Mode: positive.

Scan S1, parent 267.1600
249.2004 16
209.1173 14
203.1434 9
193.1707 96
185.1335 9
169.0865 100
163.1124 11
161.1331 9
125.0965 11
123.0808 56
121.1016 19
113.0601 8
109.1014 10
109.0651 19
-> Mass differences fit C6H10O4 to 121.1016. Ion C15H23O4+, likely [M+H]+ of C15H22O4; structure open. (p = 0.86). RT 1810 s.

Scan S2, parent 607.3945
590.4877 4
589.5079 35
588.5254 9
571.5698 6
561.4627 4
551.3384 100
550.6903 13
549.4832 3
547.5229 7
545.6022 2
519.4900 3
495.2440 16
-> Ion formula probably C38H56O4P+. This scan alone may not settle the call. RT 1811 s.

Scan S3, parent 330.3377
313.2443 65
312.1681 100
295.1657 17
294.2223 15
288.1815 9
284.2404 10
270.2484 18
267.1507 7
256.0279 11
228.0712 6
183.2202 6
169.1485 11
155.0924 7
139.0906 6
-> Ion formula probably C20H44NO2+. Much of the strong signal is not assigned to this ion. RT 1812 s.

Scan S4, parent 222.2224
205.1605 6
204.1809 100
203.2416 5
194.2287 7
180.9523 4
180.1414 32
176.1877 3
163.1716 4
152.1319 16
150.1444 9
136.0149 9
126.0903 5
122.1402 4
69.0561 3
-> Ion formula probably C15H28N+. This scan alone may not settle the call. Much of the strong signal is not assigned to this ion. RT 1816 s.

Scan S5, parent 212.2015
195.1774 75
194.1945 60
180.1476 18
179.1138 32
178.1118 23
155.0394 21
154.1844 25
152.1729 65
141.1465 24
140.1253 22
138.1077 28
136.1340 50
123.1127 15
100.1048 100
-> Ion formula probably C13H26NO+. Much of the strong signal is not assigned to this ion. RT 1821 s.

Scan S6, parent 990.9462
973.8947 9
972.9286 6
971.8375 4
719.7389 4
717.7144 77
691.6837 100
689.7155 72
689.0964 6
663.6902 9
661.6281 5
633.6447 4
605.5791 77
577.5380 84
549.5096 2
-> Ion formula probably C63H124NO6+. RT 1827 s.

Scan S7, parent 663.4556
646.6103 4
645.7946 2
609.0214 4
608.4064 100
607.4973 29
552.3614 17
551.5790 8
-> Composition C42H64O4P+; not identified further. This scan alone may not settle the call. Much of the strong signal is not assigned to this ion. RT 1832 s.

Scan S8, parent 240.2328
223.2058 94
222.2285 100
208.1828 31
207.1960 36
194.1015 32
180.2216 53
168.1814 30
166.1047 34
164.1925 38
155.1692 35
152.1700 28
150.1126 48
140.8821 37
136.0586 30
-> Mass differences fit NH3 to 223.2058. Ion formula probably C15H30NO+. Much of the strong signal is not assigned to this ion. RT 1832 s.

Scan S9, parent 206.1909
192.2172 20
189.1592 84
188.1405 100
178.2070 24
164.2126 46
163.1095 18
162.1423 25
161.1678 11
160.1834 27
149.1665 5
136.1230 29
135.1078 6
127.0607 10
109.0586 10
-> Ion formula probably C14H24N+. This scan alone may not settle the call. Much of the strong signal is not assigned to this ion. RT 1842 s.

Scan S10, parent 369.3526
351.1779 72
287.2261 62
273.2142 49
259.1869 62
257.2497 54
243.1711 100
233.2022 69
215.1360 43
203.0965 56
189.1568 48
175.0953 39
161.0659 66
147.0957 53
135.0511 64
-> Composition C27H45+; not identified further. This scan alone may not settle the call. Much of the strong signal is not assigned to this ion. RT 1843 s.

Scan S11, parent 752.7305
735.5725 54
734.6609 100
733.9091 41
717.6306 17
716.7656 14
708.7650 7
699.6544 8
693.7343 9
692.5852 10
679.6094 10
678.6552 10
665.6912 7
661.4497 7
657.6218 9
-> Ion formula probably C51H94NO2+. RT 1845 s.

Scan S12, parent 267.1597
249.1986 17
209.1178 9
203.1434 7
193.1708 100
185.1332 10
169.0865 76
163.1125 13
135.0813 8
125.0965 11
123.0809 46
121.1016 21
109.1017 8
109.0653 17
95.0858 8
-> Mass differences fit C6H10O4 to 121.1016. Ion C15H23O4+, likely [M+H]+ of C15H22O4; structure open. (p = 0.85). RT 1845 s.

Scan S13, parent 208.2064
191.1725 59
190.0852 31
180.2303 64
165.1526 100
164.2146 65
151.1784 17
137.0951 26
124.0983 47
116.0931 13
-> Ion C14H26N+, likely [M+H]+ of C14H25N; structure open. Much of the strong signal is not assigned to this ion. RT 1846 s.

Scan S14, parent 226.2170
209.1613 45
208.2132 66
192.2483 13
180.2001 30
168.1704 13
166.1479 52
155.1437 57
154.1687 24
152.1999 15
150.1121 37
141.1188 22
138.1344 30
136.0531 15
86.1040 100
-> Ion formula probably C14H28NO+. This scan alone may not settle the call. Much of the strong signal is not assigned to this ion. RT 1847 s.

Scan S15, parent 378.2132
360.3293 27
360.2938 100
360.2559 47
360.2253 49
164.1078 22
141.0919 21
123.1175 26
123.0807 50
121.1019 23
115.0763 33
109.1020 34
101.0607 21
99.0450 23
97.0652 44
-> Ion formula probably C17H32NO8+. The call may need more than this one scan. (p = 0.61). RT 1849 s.

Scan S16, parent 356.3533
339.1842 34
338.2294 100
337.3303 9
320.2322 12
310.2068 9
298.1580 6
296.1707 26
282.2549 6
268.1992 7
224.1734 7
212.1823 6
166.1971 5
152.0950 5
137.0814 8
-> Ion formula probably C22H46NO2+. Much of the strong signal is not assigned to this ion. RT 1854 s.

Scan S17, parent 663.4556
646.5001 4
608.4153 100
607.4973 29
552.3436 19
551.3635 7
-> Likely Tris(2,4-di-tert-butylphenyl)phosphate, CC(C)(C)c1ccc(OP(=O)(Oc2ccc(C(C)(C)C)cc2C(C)(C)C)Oc2ccc(C(C)(C)C)cc2C(C)(C)C)c(C(C)(C)C)c1 (C42H63O4P, [M+H]+). Likely class: Organic phosphoric acids and derivatives. This scan alone may not settle the call. (p = 0.77). RT 1865 s.
Ranked candidates for C42H63O4P [M+H]+: 77% Tris(2,4-di-tert-butylphenyl)phosphate, CC(C)(C)c1ccc(OP(=O)(Oc2ccc(C(C)(C)C)cc2C(C)(C)C)Oc2ccc(C(C)(C)C)cc2C(C)(C)C)c(C(C)(C)C)c1; 23% other

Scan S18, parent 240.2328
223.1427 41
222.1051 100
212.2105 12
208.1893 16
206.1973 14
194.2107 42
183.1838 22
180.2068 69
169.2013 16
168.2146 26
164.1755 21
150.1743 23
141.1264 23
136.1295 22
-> Ion formula probably C15H30NO+. Much of the strong signal is not assigned to this ion. RT 1866 s.

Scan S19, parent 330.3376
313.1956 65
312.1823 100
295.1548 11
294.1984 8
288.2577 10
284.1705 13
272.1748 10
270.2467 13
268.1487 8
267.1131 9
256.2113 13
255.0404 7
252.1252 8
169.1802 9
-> Ion formula probably C20H44NO2+. Much of the strong signal is not assigned to this ion. RT 1867 s.

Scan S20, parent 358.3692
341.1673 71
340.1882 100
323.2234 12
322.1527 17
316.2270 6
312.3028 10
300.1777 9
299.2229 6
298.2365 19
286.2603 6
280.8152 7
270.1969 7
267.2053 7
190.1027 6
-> Ion formula probably C22H48NO2+. Much of the strong signal is not assigned to this ion. RT 1868 s.

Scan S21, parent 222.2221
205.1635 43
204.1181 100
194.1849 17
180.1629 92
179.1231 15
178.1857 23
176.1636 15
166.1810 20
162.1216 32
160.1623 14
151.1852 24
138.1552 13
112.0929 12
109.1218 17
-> Ion formula probably C15H28N+. Much of the strong signal is not assigned to this ion. RT 1870 s.

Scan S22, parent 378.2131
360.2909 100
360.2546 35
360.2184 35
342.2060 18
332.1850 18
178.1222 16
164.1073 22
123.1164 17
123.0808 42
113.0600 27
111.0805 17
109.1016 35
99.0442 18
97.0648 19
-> By mass alone: 164.1073 C10H14NO+, 123.0808 C8H11O+, 113.0600 C6H9O2+, 109.1016 C8H13+, 99.0442 C5H7O2+. RT 1876 s.

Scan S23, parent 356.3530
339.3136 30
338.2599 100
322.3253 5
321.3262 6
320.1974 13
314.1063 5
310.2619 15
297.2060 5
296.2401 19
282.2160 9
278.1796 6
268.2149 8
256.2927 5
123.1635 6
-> Ion formula probably C22H46NO2+. Much of the strong signal is not assigned to this ion. RT 1877 s.

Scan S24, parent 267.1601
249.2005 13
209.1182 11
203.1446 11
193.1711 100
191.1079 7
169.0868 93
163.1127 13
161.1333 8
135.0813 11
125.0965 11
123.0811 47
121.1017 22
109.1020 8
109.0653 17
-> Mass differences fit CH2O2 + H2O to 203.1446, C6H10O4 to 121.1017. Ion C15H23O4+, likely [M+H]+ of C15H22O4; structure open. (p = 0.86). RT 1879 s.

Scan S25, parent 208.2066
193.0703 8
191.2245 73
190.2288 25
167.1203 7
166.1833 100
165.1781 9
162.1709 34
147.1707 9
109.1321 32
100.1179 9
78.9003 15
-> Ion formula probably C14H26N+. Much of the strong signal is not assigned to this ion. RT 1880 s.

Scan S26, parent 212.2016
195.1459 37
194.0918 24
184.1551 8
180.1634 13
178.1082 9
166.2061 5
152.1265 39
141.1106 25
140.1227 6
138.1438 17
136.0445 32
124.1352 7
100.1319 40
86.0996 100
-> Ion formula probably C13H26NO+. Much of the strong signal is not assigned to this ion. RT 1880 s.

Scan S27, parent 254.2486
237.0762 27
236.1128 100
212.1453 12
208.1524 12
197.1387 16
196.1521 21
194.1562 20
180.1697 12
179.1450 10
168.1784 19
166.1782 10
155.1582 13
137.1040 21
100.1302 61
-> Ion formula probably C16H32NO+. Much of the strong signal is not assigned to this ion. RT 1884 s.

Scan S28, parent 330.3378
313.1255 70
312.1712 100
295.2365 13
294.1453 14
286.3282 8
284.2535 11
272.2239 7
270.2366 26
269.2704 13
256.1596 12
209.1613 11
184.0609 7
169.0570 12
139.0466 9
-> Ion formula probably C20H44NO2+. Much of the strong signal is not assigned to this ion. RT 1890 s.

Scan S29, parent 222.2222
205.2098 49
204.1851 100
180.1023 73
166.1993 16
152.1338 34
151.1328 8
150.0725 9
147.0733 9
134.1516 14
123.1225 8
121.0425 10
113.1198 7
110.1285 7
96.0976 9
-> Ion formula probably C15H28N+. Much of the strong signal is not assigned to this ion. RT 1894 s.

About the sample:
Organism or sample type: Homo sapiens
MS platform: LTQ Orbitrap Velos
Strain: HEK293T-ACE2
Material: cells
Treatment: SARS-CoV-2 infection (USA-WA1/2020)
Time: 24 h
Project: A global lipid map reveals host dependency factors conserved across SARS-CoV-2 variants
